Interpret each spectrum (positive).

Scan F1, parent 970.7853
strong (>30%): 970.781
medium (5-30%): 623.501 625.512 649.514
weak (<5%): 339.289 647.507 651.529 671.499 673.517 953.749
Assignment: Ion formula C63H104NO6+; adduct and structure open. Class: Glycerolipids. Confidence 0.99. tR 10.1 min.
Peak assignments: m/z 970.781 C63H104NO6+ precursor; m/z 673.517 C45H69O4+; m/z 671.499 C45H67O4+; m/z 651.529 C43H71O4+; m/z 649.514 C43H69O4+; m/z 647.507 C43H67O4+; m/z 623.501 C41H67O4+; m/z 339.289 C21H39O3+

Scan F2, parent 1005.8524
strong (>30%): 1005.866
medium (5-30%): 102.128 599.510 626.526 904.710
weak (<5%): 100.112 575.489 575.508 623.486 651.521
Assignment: Low-mass fragments fit 102.128 C6H16N+, 100.112 C6H14N+. tR 10.2 min.

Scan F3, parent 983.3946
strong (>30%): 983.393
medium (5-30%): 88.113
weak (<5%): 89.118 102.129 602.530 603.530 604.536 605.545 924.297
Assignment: Low-mass fragments fit 102.129 C6H16N+, 88.113 C5H14N+. tR 10.5 min.

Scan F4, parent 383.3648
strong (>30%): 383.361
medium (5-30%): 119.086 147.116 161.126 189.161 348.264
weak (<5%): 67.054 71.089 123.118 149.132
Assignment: Low-mass fragments fit 149.132 C11H17+, 147.116 C11H15+, 119.086 C9H11+, 67.054 C5H7+. tR 11.1 min.

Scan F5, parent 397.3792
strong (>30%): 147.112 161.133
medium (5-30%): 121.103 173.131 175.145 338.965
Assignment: Low-mass fragments fit 161.133 C12H17+. Ranked ion formulas (unconfirmed): C24H49N2O2+ 0.37. tR 11.2 min.

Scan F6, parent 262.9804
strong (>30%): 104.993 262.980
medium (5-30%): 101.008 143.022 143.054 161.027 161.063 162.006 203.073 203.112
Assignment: No confident match or formula. tR 11.5 min.

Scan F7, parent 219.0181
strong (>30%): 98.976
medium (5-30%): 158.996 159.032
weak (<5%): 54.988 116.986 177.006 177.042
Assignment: Reads as metal adduct ion. Confidence 0.66. tR 17.8 min.

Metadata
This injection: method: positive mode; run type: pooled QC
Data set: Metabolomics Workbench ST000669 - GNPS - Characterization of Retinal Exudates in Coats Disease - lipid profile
